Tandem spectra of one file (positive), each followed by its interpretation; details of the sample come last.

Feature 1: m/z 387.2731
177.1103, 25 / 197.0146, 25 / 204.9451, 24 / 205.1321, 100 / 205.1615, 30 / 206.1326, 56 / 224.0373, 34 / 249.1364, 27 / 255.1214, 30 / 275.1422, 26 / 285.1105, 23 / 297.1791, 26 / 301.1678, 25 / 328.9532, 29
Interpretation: Composition C20H36N4NaO2+; not identified further. This scan alone may not settle the call. Some main peaks are unassigned, so the spectrum may be mixed. Eluted at 202 s.

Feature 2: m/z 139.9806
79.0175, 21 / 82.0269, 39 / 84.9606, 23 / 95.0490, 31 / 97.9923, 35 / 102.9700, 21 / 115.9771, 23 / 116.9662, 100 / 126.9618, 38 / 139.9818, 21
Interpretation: Likely inorganic or metal-containing ion. Eluted at 134 s.

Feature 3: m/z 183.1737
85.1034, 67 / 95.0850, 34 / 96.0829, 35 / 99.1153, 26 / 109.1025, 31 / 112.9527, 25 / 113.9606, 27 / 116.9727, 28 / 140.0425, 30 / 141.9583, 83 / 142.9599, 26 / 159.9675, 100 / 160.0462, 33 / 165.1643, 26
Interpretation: Best ion formula, uncertain: C12H23O+. Some main peaks are unassigned, so the spectrum may be mixed. Eluted at 106 s.

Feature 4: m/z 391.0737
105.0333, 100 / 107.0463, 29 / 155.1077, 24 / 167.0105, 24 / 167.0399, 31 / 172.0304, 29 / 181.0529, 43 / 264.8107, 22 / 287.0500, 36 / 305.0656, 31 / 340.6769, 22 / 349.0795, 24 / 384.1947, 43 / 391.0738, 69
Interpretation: Low-mass fragments fit 155.1077 C9H15O2+. Eluted at 180 s.

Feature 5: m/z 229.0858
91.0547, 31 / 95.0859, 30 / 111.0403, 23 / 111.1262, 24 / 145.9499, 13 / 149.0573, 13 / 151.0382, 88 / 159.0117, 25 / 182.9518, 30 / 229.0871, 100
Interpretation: C14H13O3+; most likely C14H12O3 as [M+H]+. No structure assigned. Eluted at 155 s.

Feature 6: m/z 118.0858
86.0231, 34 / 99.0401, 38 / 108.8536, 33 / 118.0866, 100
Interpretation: Composition C5H12NO2+; not identified further. This scan alone may not settle the call. Some main peaks are unassigned, so the spectrum may be mixed. Eluted at 105 s.

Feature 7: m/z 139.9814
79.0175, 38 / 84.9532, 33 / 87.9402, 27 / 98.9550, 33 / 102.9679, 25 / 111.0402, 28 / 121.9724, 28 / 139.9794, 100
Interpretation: Likely inorganic or metal-containing ion. This scan alone may not settle the call. Eluted at 141 s.

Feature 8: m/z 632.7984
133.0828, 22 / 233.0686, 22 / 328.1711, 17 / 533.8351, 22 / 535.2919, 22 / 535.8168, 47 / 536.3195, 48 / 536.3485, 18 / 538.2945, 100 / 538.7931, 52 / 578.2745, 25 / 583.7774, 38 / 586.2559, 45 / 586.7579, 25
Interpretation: Neutral losses: C2H6O to 586.7579. Eluted at 200 s.

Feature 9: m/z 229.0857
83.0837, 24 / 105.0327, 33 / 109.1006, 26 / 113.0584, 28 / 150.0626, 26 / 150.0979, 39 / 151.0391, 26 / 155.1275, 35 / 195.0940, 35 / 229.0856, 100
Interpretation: Best ion formula, uncertain: C14H13O3+. Eluted at 148 s.

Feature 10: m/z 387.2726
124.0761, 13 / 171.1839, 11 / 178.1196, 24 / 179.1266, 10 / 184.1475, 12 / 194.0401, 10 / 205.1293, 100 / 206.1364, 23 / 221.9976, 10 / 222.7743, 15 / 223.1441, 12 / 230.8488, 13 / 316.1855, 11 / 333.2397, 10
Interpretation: Composition C20H36N4NaO2+; not identified further. This scan alone may not settle the call. Eluted at 205 s.
Peaks: m/z 124.0761 C7H10NO+ | m/z 171.1839 C10H23N2+ | m/z 178.1196 C9H17NNaO+ | m/z 179.1266 C7H16N4Na+ | m/z 205.1293 C10H18N2NaO+ (loss of C10H18N2O)

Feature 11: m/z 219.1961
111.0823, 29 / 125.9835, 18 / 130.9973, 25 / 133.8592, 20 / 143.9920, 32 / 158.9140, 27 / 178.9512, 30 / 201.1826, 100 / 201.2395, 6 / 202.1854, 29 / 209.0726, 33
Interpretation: Best ion formula, uncertain: C12H27O3+. Some main peaks are unassigned, so the spectrum may be mixed. Eluted at 131 s.

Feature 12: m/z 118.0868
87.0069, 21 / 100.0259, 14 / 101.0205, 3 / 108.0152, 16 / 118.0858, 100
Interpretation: Best ion formula, uncertain: C5H12NO2+. This scan alone may not settle the call. Eluted at 104 s.

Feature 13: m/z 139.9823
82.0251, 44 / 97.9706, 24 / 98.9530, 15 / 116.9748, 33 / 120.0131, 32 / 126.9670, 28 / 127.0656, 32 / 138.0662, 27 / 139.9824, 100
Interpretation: Likely inorganic or metal-containing ion. This scan alone may not settle the call. Eluted at 118 s.

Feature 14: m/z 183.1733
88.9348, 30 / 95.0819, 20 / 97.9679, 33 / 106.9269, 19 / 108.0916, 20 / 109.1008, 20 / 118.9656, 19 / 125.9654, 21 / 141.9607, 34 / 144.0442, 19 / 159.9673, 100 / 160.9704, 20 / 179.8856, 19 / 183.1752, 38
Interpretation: Best ion formula, uncertain: C12H23O+. This spectrum alone may not be enough to confirm it. Some main peaks are unassigned, so the spectrum may be mixed. Eluted at 140 s.

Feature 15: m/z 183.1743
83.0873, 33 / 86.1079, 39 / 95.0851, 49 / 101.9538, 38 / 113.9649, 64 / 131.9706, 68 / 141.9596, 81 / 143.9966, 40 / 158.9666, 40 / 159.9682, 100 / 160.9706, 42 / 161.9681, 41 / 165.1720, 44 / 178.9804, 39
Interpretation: Best ion formula, uncertain: C12H23O+. Another ion of the same compound would help confirm this. Some main peaks are unassigned, so the spectrum may be mixed. Eluted at 196 s.

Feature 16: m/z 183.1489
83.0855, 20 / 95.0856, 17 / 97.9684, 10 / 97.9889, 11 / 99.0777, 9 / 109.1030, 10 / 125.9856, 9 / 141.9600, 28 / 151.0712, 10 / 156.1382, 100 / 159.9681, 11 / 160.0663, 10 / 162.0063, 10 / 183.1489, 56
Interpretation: Best ion formula, uncertain: C10H19N2O+. Eluted at 200 s.
Peaks: m/z 83.0855 C6H11+ (loss of C4H8N2O) | m/z 95.0856 C7H11+ (loss of C3H8N2O) | m/z 156.1382 C9H18NO+ (loss of HCN) | m/z 183.1489 C10H19N2O+ precursor

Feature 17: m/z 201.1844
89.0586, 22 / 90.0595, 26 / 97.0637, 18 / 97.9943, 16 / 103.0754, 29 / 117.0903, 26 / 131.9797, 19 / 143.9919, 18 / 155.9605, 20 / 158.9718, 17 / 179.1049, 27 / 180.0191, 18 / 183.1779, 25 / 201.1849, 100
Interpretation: Best ion formula, uncertain: C12H25O2+. Some main peaks are unassigned, so the spectrum may be mixed. Eluted at 120 s.

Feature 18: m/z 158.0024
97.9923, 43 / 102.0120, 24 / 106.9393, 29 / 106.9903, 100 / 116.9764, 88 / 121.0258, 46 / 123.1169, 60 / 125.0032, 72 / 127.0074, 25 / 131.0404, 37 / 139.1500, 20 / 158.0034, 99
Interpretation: Formula candidates: C4H4N3O2S+ 0.69. The first would be C4H3N3O2S as [M+H]+. Eluted at 188 s.

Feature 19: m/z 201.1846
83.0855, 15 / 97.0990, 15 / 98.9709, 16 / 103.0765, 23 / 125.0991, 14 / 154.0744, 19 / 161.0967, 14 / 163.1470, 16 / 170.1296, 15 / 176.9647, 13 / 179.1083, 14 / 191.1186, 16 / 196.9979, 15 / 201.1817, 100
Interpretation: Low-mass fragments fit 103.0765 C5H11O2+, 83.0855 C6H11+. Eluted at 151 s.

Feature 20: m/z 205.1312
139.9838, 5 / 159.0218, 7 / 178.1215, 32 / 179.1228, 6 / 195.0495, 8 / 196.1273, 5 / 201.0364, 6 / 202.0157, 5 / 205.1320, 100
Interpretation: Best ion formula, uncertain: C10H18N2NaO+. This scan alone may not settle the call. Eluted at 203 s.

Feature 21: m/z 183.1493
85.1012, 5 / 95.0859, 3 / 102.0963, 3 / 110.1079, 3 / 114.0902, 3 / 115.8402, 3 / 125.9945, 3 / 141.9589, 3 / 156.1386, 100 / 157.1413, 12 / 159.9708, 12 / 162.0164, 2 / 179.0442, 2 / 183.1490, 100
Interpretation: C10H19N2O+; most likely C10H18N2O as [M+H]+. No structure assigned. This scan alone may not settle the call. Eluted at 205 s.
Peaks: m/z 85.1012 C6H13+ (loss of C4H6N2O) | m/z 156.1386 C9H18NO+ (loss of HCN) | m/z 183.1490 C10H19N2O+ precursor

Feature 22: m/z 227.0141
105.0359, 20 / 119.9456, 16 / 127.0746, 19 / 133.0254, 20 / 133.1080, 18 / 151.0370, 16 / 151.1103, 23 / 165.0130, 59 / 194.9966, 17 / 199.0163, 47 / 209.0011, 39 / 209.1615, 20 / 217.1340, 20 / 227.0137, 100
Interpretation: Formula candidates: C8H7N2O4S+ 0.36. Eluted at 187 s.

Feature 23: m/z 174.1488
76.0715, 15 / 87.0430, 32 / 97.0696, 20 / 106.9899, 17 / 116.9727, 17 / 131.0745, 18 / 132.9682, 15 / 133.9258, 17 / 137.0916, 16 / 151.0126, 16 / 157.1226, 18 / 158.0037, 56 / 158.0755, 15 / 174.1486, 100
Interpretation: Best ion formula, uncertain: C9H20NO2+. Some main peaks are unassigned, so the spectrum may be mixed. Eluted at 177 s.

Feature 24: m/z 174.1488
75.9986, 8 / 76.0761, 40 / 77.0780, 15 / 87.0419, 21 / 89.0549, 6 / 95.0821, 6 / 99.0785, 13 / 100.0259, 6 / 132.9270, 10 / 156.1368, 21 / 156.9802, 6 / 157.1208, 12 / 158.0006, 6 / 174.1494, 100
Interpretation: Composition C9H20NO2+; not identified further. Eluted at 172 s.

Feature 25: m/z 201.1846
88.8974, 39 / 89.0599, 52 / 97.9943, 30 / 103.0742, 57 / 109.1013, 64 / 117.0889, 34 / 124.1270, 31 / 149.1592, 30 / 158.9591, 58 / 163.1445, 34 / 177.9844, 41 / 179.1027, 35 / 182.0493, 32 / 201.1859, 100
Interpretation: Best ion formula, uncertain: C12H25O2+. Some main peaks are unassigned, so the spectrum may be mixed. Eluted at 192 s.

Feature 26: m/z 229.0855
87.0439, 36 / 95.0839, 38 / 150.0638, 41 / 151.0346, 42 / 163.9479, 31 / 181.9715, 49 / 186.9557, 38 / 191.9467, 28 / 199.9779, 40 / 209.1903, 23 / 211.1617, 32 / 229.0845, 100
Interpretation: Composition C14H13O3+; not identified further. This scan alone may not settle the call. Some main peaks are unassigned, so the spectrum may be mixed. Eluted at 112 s.

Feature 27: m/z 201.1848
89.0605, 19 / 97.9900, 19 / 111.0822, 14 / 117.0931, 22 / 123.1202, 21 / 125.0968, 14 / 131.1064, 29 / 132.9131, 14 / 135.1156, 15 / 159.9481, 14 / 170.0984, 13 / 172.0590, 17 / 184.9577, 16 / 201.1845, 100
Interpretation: Best ion formula, uncertain: C12H25O2+. Some main peaks are unassigned, so the spectrum may be mixed. Eluted at 116 s.

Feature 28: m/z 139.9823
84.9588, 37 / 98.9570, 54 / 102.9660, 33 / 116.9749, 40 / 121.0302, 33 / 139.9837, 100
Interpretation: Likely inorganic or metal-containing ion. Eluted at 163 s.

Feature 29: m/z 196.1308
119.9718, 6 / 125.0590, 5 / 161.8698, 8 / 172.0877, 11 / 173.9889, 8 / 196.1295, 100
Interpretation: Best ion formula, uncertain: C9H19NNaO2+. Another ion of the same compound would help confirm this. Eluted at 174 s.

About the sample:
Organism listed for the study: Homo sapiens
Mass spectrometer: maXis
Method: UPLC-Q-TOF maXis positive mode
Material: personal beauty product
Title: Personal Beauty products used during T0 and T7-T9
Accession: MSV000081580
